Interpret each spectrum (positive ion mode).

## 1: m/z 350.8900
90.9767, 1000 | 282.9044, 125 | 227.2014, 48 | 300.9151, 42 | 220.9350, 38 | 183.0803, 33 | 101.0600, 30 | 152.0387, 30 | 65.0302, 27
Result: Reads as inorganic or metal-containing ion. tR 364 s.

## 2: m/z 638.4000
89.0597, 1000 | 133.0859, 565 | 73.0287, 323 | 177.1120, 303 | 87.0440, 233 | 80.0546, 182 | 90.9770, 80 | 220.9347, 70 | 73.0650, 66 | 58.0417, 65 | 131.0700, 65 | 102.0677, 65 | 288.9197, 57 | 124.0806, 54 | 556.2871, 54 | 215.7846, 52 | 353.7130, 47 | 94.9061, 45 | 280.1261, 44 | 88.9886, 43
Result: Ranked ion formulas (unconfirmed): C29H62NNaO10P+, score 0.18. By mass alone: 133.0859 C6H13O3+, 131.0700 C6H11O3+, 89.0597 C4H9O2+, 87.0440 C4H7O2+, 73.0650 C4H9O+, 73.0287 C3H5O2+. Commonly read as 133.0859 (polyethylene glycol unit), 89.0597 (polyethylene glycol unit), though other structures fit. tR 371 s.

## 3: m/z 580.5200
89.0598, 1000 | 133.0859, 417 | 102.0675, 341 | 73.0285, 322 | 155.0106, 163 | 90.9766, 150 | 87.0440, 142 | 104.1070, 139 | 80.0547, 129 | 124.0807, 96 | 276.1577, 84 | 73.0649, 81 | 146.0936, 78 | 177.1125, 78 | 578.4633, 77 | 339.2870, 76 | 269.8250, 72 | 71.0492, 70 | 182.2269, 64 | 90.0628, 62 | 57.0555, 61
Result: By mass alone: 133.0859 C6H13O3+, 104.1070 C5H14NO+, 89.0598 C4H9O2+, 87.0440 C4H7O2+, 73.0649 C4H9O+, 73.0285 C3H5O2+, 71.0492 C4H7O+. Commonly read as 133.0859 (polyethylene glycol unit), 89.0598 (polyethylene glycol unit), though other structures fit. tR 371 s.

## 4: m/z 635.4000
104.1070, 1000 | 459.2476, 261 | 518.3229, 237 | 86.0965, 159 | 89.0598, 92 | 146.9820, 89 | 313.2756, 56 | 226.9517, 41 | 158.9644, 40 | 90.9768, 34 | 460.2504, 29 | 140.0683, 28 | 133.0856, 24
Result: By mass alone: 104.1070 C5H14NO+, 89.0598 C4H9O2+, 86.0965 C5H12N+. Commonly read as 104.1070 (choline), 86.0965 (leucine or isoleucine immonium), though other structures fit. tR 375 s.

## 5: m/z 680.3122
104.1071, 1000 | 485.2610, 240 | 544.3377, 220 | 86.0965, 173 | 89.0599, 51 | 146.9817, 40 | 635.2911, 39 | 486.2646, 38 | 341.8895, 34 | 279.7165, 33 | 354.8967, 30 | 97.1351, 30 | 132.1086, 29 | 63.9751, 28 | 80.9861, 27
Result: By mass alone: 104.1071 C5H14NO+, 89.0599 C4H9O2+, 86.0965 C5H12N+. Commonly read as 104.1071 (choline), 86.0965 (leucine or isoleucine immonium), though other structures fit. tR 385 s.

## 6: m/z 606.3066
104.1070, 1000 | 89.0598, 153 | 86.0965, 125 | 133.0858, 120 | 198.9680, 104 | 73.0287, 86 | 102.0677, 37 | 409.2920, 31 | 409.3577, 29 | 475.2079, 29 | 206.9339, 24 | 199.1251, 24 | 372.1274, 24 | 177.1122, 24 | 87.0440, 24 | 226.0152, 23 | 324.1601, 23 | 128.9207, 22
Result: By mass alone: 133.0858 C6H13O3+, 104.1070 C5H14NO+, 89.0598 C4H9O2+, 86.0965 C5H12N+, 73.0287 C3H5O2+. Commonly read as 104.1070 (choline), 89.0598 (polyethylene glycol unit), though other structures fit. tR 385 s.

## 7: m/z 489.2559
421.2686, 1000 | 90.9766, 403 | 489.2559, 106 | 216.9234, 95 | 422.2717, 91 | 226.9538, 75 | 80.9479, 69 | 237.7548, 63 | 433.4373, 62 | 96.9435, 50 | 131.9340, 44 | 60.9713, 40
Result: Best ion formula, uncertain: C21H37N4O9+. This spectrum alone may not be enough to confirm it. tR 401 s.

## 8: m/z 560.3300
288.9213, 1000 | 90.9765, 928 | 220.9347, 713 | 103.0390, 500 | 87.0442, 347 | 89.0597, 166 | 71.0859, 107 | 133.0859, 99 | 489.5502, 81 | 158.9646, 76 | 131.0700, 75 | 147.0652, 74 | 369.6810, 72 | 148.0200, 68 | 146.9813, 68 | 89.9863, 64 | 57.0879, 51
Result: By mass alone: 147.0652 C6H11O4+, 133.0859 C6H13O3+, 131.0700 C6H11O3+, 103.0390 C4H7O3+, 89.0597 C4H9O2+, 87.0442 C4H7O2+, 71.0859 C5H11+. Commonly read as 89.0597 (polyethylene glycol unit), though other structures fit. tR 402 s.

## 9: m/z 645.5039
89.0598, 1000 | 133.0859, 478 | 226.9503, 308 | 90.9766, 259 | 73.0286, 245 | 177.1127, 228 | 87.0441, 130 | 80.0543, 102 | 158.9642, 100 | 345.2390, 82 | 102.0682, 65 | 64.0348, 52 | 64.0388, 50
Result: By mass alone: 133.0859 C6H13O3+, 89.0598 C4H9O2+, 87.0441 C4H7O2+, 73.0286 C3H5O2+. Commonly read as 133.0859 (polyethylene glycol unit), 89.0598 (polyethylene glycol unit), though other structures fit. tR 412 s.

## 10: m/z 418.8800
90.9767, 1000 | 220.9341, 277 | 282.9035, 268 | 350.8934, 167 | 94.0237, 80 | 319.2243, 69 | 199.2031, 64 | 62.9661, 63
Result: Reads as inorganic or metal-containing ion. tR 415 s.

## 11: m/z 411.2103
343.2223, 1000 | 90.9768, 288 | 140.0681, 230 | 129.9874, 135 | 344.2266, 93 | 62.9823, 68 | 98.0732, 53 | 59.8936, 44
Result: Ranked ion formulas (unconfirmed): C18H32N2NaO7+, score 0.10. tR 422 s.

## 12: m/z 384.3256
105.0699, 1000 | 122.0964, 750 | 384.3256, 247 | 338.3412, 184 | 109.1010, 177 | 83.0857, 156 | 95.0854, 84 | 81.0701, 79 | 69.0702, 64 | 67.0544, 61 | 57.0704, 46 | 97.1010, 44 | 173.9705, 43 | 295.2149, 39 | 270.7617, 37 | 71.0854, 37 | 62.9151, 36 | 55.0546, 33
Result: Likely formula C26H41NO ([M+H]+, ion C26H42NO+). Class: Fatty Acyls. tR 496 s.
Peak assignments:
384.3256 C26H42NO+ precursor
122.0964 C8H12N+
109.1010 C8H13+
105.0699 C8H9+
97.1010 C7H13+
95.0854 C7H11+
83.0857 C6H11+
81.0701 C6H9+
69.0702 C5H9+
67.0544 C5H7+
57.0704 C4H9+

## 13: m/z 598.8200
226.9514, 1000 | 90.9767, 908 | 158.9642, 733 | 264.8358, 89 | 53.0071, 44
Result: Reads as inorganic or metal-containing ion. tR 543 s.

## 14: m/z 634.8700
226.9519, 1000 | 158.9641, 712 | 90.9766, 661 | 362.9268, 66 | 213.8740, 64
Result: Reads as inorganic or metal-containing ion. tR 658 s.

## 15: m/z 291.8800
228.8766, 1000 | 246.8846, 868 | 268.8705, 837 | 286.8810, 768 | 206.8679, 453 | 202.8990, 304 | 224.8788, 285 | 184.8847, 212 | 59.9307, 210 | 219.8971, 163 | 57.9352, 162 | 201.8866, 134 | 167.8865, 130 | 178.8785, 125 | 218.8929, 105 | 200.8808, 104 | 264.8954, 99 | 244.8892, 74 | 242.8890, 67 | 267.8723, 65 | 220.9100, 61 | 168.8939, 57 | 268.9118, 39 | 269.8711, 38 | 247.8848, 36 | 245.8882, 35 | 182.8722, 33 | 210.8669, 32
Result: Reads as inorganic or metal-containing ion. tR 717 s.

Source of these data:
Sample origin: Homo sapiens
MS platform: Q Exactive
Preparation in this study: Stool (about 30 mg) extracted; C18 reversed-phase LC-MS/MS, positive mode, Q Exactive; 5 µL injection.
This injection: method: C18 reversed-phase, positive mode, Q Exactive; material: feces; clinical group: inflammatory bowel disease
Title: SEED - Hyperbaric
